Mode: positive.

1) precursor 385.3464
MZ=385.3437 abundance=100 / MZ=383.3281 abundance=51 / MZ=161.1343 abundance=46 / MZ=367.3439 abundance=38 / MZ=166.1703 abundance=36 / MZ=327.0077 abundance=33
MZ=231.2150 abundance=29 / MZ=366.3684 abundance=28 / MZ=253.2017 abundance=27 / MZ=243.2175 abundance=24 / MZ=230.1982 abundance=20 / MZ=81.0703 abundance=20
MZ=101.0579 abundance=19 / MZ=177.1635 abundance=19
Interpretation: Ion formula probably C27H45O+. Some main peaks are unassigned, so the spectrum may be mixed. RT 543 s.

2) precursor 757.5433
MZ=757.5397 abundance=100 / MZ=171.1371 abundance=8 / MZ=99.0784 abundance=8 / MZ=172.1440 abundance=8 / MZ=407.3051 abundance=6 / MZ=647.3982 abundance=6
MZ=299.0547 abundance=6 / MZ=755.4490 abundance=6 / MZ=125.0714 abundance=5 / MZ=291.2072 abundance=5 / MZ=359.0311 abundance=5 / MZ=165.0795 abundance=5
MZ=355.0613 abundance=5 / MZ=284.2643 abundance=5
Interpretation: Ion formula probably C40H78NaO11+. This ion alone may not settle the call. RT 547 s.

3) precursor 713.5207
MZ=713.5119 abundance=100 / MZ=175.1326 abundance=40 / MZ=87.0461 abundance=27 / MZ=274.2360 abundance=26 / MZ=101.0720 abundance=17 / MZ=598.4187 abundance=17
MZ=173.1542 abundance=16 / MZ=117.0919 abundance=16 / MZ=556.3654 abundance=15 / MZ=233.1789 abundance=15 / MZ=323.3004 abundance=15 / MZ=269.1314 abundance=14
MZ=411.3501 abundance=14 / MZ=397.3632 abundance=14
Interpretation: Ion formula probably C38H74NaO10+. This ion alone may not settle the call. RT 550 s.

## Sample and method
Source: Homo sapiens
Mass spectrometer: maXis
Preparation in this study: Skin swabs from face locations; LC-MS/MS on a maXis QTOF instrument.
This injection: time: day 1, 8 hours after first use; treatment: Colgate facial cleanser; material: facial skin swab
Study: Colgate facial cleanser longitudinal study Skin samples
